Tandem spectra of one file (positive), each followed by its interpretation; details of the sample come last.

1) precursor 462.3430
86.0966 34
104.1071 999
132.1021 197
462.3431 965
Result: Tentatively LDGCC 14:0, CCCCCCCCCCCCCC(=O)OCC(O)COC(OCC[N+](C)(C)C)C(=O)[O-] or a related isomer (C24H47NO7, [M+H]+). Eluted at 574 s.
Annotated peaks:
  462.3431: precursor
  132.1021: C6H14NO2+
  104.1071: C5H14NO+
Candidates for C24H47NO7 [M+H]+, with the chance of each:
  63% LDGCC 14:0, CCCCCCCCCCCCCC(=O)OCC(O)COC(OCC[N+](C)(C)C)C(=O)[O-]
  37% something else

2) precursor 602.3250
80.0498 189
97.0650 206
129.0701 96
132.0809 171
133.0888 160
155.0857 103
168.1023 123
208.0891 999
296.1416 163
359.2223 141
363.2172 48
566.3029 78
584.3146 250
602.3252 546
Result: Tentative formulas, best first: C33H49NO7P+, score 0.80. The first would be C33H48NO7P as [M+H]+. Assuming C33H49NO7P+: fragment formulas: 584.3146 C33H47NO6P+, 566.3029 C33H45NO5P+, 359.2223 C22H31O4+, 296.1416 C15H23NO3P+, 168.1023 C9H14NO2+, 155.0857 C12H11+, 132.0809 C9H10N+, 129.0701 C10H9+, 97.0650 C6H9O+, 80.0498 C5H6N+. Mass differences fit H2O to 584.3146. Eluted at 574 s.

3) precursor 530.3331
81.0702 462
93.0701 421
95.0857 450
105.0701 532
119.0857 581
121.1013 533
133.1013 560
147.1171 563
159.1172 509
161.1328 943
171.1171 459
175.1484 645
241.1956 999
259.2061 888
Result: Tentative formulas, best first: C27H48NO9+, score 0.82. Assuming C27H48NO9+: fragments: 259.2061 C18H27O+, 241.1956 C18H25+, 175.1484 C13H19+, 171.1171 C13H15+, 161.1328 C12H17+, 159.1172 C12H15+, 147.1171 C11H15+, 133.1013 C10H13+, 121.1013 C9H13+, 119.0857 C9H11+, 105.0701 C8H9+, 95.0857 C7H11+, 93.0701 C7H9+, 81.0702 C6H9+. Eluted at 578 s.

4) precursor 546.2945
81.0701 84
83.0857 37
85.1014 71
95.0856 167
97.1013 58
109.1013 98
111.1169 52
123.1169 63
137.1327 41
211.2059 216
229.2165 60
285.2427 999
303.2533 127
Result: Tentatively the lipid SQMG 14:0 (C23H44O11S, [M+NH4]+). Eluted at 600 s.
Annotated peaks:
  303.2533: C17H35O4+
  285.2427: C17H33O3+
  229.2165: C14H29O2+
  211.2059: C14H27O+
  137.1327: C10H17+
  123.1169: C9H15+
  111.1169: C8H15+
  109.1013: C8H13+
  97.1013: C7H13+
  95.0856: C7H11+
  85.1014: C6H13+
  81.0701: C6H9+

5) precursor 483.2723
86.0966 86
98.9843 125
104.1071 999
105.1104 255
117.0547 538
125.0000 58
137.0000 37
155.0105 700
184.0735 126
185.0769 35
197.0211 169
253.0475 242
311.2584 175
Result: Ion formula C22H44O9P+; adduct and structure open. Eluted at 609 s.
Annotated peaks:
  311.2584: C19H35O3+ loss of C3H9O6P
  253.0475: C8H14O7P+
  197.0211: C5H10O6P+
  184.0735: C9H12O4+•
  155.0105: C3H8O5P+
  125.0000: C2H6O4P+
  117.0547: C5H9O3+
  98.9843: H4O4P+

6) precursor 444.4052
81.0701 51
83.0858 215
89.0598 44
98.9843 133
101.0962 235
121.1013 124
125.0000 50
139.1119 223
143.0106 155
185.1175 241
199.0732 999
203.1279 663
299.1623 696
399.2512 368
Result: Ion formula C26H54NO4+; adduct and structure open. A better scan would help confirm this. Much of the strong signal is not assigned to this ion. Eluted at 618 s.

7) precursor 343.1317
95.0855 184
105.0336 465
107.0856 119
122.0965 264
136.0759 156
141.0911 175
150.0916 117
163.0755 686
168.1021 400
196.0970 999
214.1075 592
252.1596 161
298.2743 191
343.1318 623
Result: Tentative formulas, best first: C15H23N2O5S+, score 0.09. By mass alone: 168.1021 C9H14NO2+, 150.0916 C9H12NO+, 141.0911 C8H13O2+, 136.0759 C8H10NO+, 122.0965 C8H12N+, 107.0856 C8H11+, 95.0855 C7H11+. Eluted at 624 s.

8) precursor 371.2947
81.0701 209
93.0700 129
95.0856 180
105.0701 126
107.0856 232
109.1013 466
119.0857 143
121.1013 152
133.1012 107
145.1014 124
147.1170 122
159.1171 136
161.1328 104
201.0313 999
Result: Ion C25H39O2+, likely [M+H]+ of C25H38O2; structure open. Eluted at 629 s.
Annotated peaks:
  161.1328: C12H17+
  159.1171: C12H15+
  147.1170: C11H15+
  133.1012: C10H13+
  121.1013: C9H13+
  119.0857: C9H11+
  109.1013: C8H13+
  107.0856: C8H11+
  105.0701: C8H9+
  95.0856: C7H11+
  93.0700: C7H9+
  81.0701: C6H9+

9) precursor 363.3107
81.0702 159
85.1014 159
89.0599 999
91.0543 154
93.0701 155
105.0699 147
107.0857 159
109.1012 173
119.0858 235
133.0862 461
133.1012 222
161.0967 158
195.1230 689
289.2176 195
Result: [M+H]+ of C20H42O5; probably 3,6,9,12-Tetraoxatetracosan-1-ol, CCCCCCCCCCCCOCCOCCOCCOCCO or a near isomer. Eluted at 633 s.
Annotated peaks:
  195.1230: C8H19O5+ loss of C12H24
  133.1012: C10H13+
  119.0858: C9H11+
  109.1012: C8H13+
  107.0857: C8H11+
  105.0699: C8H9+
  93.0701: C7H9+
  91.0543: C7H7+
  85.1014: C6H13+
  81.0702: C6H9+
Candidates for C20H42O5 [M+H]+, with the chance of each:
  22% 3,6,9,12-Tetraoxatetracosan-1-ol, CCCCCCCCCCCCOCCOCCOCCOCCO
  78% something else

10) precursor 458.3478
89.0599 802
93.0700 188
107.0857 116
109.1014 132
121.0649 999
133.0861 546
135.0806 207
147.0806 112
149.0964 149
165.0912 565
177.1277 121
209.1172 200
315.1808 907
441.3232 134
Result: Tentatively CCCCCCCCCc1ccc(OCCOCCOCCOCCOCCO)cc1 or a related isomer (C25H44O6, [M+NH4]+). Likely class: Benzene and substituted derivatives. Eluted at 640 s.
Annotated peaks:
  315.1808: C16H27O6+ loss of C9H21N
  209.1172: C12H17O3+
  177.1277: C12H17O+
  165.0912: C10H13O2+
  149.0964: C10H13O+
  147.0806: C10H11O+
  135.0806: C9H11O+
  121.0649: C8H9O+
  109.1014: C8H13+
  107.0857: C8H11+
  93.0700: C7H9+
Candidates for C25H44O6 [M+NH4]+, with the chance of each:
  28% CCCCCCC(C)(C)c1ccc(OCCOCCOCCOCCOCCO)cc1
  14% CCCCCCCCCc1ccc(OCCOCCOCCOCCOCCO)cc1
  58% something else

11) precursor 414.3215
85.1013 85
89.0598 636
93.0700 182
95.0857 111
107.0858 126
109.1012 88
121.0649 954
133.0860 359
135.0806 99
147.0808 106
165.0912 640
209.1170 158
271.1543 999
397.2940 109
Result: Ion C23H44NO5+, likely [M+NH4]+ of C23H40O5; structure open. Eluted at 641 s.
Annotated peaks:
  271.1543: C14H23O5+ loss of C9H21N
  209.1170: C12H17O3+
  165.0912: C10H13O2+
  147.0808: C10H11O+
  135.0806: C9H11O+
  121.0649: C8H9O+
  109.1012: C8H13+
  107.0858: C8H11+
  95.0857: C7H11+
  93.0700: C7H9+
  85.1013: C6H13+
Candidates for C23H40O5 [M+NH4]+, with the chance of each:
  30% CCCCCCC(C)(C)c1ccc(OCCOCCOCCOCCO)cc1
  70% something else

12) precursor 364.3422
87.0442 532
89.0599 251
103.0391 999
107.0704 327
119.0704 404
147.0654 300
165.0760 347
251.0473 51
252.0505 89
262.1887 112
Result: Ion C20H46NO4+, likely [M+NH4]+ of C20H42O4; structure open. A better scan would help confirm this. Eluted at 650 s.
Annotated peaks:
  119.0704: C5H11O3+
  107.0704: C4H11O3+
  103.0391: C4H7O3+
  87.0442: C4H7O2+

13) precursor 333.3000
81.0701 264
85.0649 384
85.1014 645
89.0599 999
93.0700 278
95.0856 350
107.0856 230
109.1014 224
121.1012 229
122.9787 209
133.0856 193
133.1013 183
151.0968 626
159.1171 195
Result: Tentatively 2-[2-(2-tridecoxyethoxy)ethoxy]ethanol, CCCCCCCCCCCCCOCCOCCOCCO or a related isomer (C19H40O4, [M+H]+). Likely class: Organooxygen compounds. Eluted at 653 s.
Annotated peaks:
  151.0968: C6H15O4+ loss of C13H26
  133.1013: C10H13+
  121.1012: C9H13+
  109.1014: C8H13+
  107.0856: C8H11+
  95.0856: C7H11+
  93.0700: C7H9+
  85.1014: C6H13+
  85.0649: C5H9O+
  81.0701: C6H9+
Candidates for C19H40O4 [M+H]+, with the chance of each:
  17% 2-[2-(2-tridecoxyethoxy)ethoxy]ethanol, CCCCCCCCCCCCCOCCOCCOCCO
  83% something else

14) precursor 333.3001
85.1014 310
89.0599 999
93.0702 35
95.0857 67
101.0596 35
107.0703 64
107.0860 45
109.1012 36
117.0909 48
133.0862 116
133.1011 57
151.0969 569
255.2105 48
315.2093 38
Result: Tentatively 2-[2-(2-tridecoxyethoxy)ethoxy]ethanol, CCCCCCCCCCCCCOCCOCCOCCO or a related isomer (C19H40O4, [M+H]+). Eluted at 658 s.
Annotated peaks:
  151.0969: C6H15O4+ loss of C13H26
  133.1011: C10H13+
  117.0909: C6H13O2+
  107.0860: C8H11+
  107.0703: C4H11O3+
  95.0857: C7H11+
  85.1014: C6H13+
Candidates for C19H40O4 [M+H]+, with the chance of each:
  59% 2-[2-(2-tridecoxyethoxy)ethoxy]ethanol, CCCCCCCCCCCCCOCCOCCOCCO
  4% 2-[2-[2-(11-methyldodecoxy)ethoxy]ethoxy]ethanol, CC(C)CCCCCCCCCCOCCOCCOCCO
  37% something else

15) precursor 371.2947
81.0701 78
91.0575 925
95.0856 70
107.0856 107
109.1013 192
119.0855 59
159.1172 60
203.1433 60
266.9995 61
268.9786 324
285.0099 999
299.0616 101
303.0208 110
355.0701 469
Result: Ion C25H39O2+, likely [M+H]+ of C25H38O2; structure open. Much of the strong signal is not assigned to this ion. Eluted at 665 s.

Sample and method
Source given for the study: Ocean Environmental Samples
MS platform: Q Exactive
Study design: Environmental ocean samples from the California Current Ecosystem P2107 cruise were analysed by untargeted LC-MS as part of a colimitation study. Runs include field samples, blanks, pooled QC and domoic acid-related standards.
This injection: method: Q Exactive
Project: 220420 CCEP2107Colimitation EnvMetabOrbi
